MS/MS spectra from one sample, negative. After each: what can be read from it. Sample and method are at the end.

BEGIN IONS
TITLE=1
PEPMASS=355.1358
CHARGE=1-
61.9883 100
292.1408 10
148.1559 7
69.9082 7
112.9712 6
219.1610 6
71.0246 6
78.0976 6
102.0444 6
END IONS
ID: Formula candidates: C12H23N2O10- (51% of fragment height). It comes off at 6.2 min. CE 53.

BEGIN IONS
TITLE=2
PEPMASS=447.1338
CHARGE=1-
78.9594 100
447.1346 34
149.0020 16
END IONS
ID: Tentative composition C19H29O8P2-. Confidence 0.57. It comes off at 6.2 min. CE 53.
Ranked candidates for C19H30O8P2 [M-H]-: CC(C)(C)c1ccc(OP2(=O)OCC3(COP(=O)(O)OC3)CO2)c(C(C)(C)C)c1 0.47; none of these 0.53
Annotated peaks: 78.9594: O3P-; 149.0020: C4H6O4P-; 447.1346: C19H29O8P2- precursor

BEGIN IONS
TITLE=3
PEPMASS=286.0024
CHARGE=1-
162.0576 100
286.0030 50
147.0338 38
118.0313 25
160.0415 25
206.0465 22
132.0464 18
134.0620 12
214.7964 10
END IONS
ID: Ion formula C10H8NO7S-; adduct and structure open. It comes off at 6.2 min. CE 53.

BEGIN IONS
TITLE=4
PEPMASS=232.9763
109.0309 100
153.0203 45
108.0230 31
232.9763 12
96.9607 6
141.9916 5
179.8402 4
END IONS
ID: Ion formula C7H5O7S-; adduct and structure open. It comes off at 6.2 min. CE 53.

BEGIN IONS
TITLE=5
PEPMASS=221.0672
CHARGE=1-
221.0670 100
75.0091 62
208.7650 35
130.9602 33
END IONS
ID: Tentative composition C8H13O7-. A better scan would help confirm this. It comes off at 6.2 min. CE 53.

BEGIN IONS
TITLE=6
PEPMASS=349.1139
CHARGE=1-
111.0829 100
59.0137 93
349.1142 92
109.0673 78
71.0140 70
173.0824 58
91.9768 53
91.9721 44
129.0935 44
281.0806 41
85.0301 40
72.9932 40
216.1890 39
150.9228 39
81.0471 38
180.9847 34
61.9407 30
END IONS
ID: Tentative composition C14H21O10-. A better scan would help confirm this. Confidence 0.80. It comes off at 6.2 min. CE 53.
Ranked candidates for C14H22O10 [M-H]-: CC(=O)OCC1OC=CC(OC2OC(CO)C(O)C(O)C2O)C1O 0.17; none of these 0.83
Annotated peaks: 59.0137: C2H3O2-; 71.0140: C3H3O2-; 72.9932: C2HO3-; 85.0301: C4H5O2-; 111.0829: C7H11O-; 129.0935: C7H13O2-; 173.0824: C8H13O4-; 349.1142: C14H21O10- precursor

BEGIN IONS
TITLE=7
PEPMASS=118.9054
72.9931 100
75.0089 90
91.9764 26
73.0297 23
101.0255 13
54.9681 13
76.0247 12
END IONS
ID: No confident match or formula. The spectrum may be mixed. It comes off at 6.2 min. CE 53.

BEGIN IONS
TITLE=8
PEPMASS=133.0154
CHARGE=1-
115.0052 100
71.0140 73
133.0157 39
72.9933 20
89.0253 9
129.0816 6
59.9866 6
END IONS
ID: Losses from the precursor: H2O to 115.0052. It comes off at 6.3 min. CE 53.

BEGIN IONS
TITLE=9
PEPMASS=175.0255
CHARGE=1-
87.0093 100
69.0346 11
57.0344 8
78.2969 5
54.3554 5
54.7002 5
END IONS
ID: Tentative composition C6H7O6-. Confidence 0.71. It comes off at 6.3 min. CE 53.
Annotated peaks: 57.0344: C3H5O-; 69.0346: C4H5O-; 87.0093: C3H3O3-

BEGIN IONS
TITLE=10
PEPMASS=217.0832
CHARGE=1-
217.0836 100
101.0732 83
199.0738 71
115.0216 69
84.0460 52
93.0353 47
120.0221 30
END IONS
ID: Tentatively N-lactoylglutamine, CC(O)C(=O)NC(CCC(N)=O)C(=O)O (C8H14N2O5, [M-H]-). A better scan would help confirm this. Confidence 0.58. It comes off at 6.3 min. CE 53.
Ranked candidates for C8H14N2O5 [M-H]-: N-lactoylglutamine, CC(O)C(=O)NC(CCC(N)=O)C(=O)O 0.58; none of these 0.42
Annotated peaks: 84.0460: C4H6NO-; 93.0353: C6H5O-; 101.0732: C4H9N2O-; 120.0221: C7H4O2-•; 199.0738: C8H11N2O4-; 217.0836: C8H13N2O5- precursor

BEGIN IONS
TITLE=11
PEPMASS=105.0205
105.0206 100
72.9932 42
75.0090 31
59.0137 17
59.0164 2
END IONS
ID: No confident match or formula. It comes off at 6.4 min. CE 53.

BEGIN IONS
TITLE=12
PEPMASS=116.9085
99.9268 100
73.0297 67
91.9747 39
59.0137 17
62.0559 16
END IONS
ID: Likely inorganic or metal-containing ion. A better scan would help confirm this. Confidence 0.78. The spectrum may be mixed. It comes off at 6.4 min. CE 53.

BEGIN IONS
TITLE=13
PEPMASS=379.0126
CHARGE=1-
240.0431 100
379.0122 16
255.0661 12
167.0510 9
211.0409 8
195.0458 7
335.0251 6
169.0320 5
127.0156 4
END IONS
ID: C16H11O9S-; most likely C16H12O9S as [M-H]-. No structure assigned. Confidence 0.78. It comes off at 6.4 min. CE 53.
Annotated peaks: 167.0510: C12H7O-; 195.0458: C13H7O2-; 211.0409: C13H7O3-; 240.0431: C14H8O4-•; 335.0251: C15H11O7S-; 379.0122: C16H11O9S- precursor

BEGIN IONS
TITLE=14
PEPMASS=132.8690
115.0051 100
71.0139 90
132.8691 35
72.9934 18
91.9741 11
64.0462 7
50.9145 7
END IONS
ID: Unknown. The spectrum may be mixed. It comes off at 6.4 min. CE 53.

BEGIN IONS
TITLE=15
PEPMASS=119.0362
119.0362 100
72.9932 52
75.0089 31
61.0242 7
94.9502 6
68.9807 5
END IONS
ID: Tentative composition C5H3N4-. It comes off at 6.4 min. CE 53.

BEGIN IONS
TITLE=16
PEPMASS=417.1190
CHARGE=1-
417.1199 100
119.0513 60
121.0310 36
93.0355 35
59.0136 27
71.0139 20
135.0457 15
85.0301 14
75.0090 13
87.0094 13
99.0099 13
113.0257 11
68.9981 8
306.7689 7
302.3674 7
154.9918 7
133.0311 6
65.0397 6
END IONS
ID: Tentative composition C21H21O9-. Confidence 0.57. It comes off at 6.4 min. CE 53.
Ranked candidates for C21H22O9 [M-H]-: Equol 7-O-glucuronide, O=C(O)C1OC(Oc2ccc3c(c2)OCC(c2ccc(O)cc2)C3)C(O)C(O)C1O 0.24; none of these 0.76
Annotated peaks: 59.0136: C2H3O2-; 65.0397: C5H5-; 68.9981: C3HO2-; 71.0139: C3H3O2-; 75.0090: C2H3O3-; 85.0301: C4H5O2-; 87.0094: C3H3O3-; 93.0355: C6H5O-; 99.0099: C4H3O3-; 113.0257: C5H5O3-; 119.0513: C8H7O-; 135.0457: C8H7O2-; 417.1199: C21H21O9- precursor

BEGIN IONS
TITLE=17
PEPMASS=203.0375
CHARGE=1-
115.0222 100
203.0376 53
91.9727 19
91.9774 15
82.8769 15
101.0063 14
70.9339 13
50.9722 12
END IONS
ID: Formula candidates: C8H11O4S- (44% of fragment height). It comes off at 6.4 min. CE 53.

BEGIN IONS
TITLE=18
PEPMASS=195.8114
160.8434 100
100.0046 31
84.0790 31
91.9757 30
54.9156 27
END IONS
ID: Likely inorganic or metal-containing ion. Confidence 0.65. It comes off at 6.4 min. CE 53.

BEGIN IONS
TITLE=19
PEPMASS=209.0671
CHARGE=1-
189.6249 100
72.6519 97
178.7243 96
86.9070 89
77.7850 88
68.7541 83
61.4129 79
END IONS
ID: Tentative composition C7H13O7-. Another ion of the same compound would help confirm this. Some main peaks are unassigned, so the spectrum may be mixed. It comes off at 6.5 min. CE 53.

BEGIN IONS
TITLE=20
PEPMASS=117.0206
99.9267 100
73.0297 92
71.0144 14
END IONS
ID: Likely inorganic or metal-containing ion. A better scan would help confirm this. Confidence 0.78. The spectrum may be mixed. It comes off at 6.5 min. CE 53.

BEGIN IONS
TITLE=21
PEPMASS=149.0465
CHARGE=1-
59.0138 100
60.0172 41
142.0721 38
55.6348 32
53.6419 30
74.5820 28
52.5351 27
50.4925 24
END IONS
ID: Tentative composition C6H5N4O-. Some main peaks are unassigned, so the spectrum may be mixed. It comes off at 6.5 min. CE 53.

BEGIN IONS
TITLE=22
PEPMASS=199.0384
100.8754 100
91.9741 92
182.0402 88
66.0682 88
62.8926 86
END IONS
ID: Likely inorganic or metal-containing ion. Confidence 0.65. It comes off at 6.5 min. CE 53.

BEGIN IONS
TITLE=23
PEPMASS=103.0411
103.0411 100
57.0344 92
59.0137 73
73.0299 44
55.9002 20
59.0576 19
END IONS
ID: Losses from the precursor: CH2O to 73.0299. It comes off at 6.5 min. CE 53.

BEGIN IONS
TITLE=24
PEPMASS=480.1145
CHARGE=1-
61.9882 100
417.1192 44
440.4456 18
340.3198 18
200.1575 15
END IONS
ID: Formula candidates: C21H22NO12- (71% of fragment height). It comes off at 6.5 min. CE 53.

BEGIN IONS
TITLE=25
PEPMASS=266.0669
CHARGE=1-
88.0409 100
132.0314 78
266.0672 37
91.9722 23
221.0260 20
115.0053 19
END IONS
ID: C12H12NO6-; most likely C12H13NO6 as [M-H]-. No structure assigned. Confidence 0.72. It comes off at 6.6 min. CE 53.
Ranked candidates for C12H13NO6 [M-H]-: 2-[[2-(4-hydroxyphenyl)acetyl]amino]butanedioic acid, O=C(O)CC(NC(=O)Cc1ccc(O)cc1)C(=O)O (in silico) 0.07; 2-[(2-hydroxy-2-phenylacetyl)amino]butanedioic acid, O=C(O)CC(NC(=O)C(O)c1ccccc1)C(=O)O 0.06; none of these 0.87
Annotated peaks: 88.0409: C3H6NO2-; 132.0314: C4H6NO4-; 266.0672: C12H12NO6- precursor

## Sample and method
Sample origin: Rattus norvegicus
Instrument: Thermo Q Exactive Orbitrap
Treatment: fluoxetine
Material: serum
Dose: 15 mg/kg/day
Health: control (group housed)
Time: 3 weeks treatment
Sample metadata: group: Control
Study: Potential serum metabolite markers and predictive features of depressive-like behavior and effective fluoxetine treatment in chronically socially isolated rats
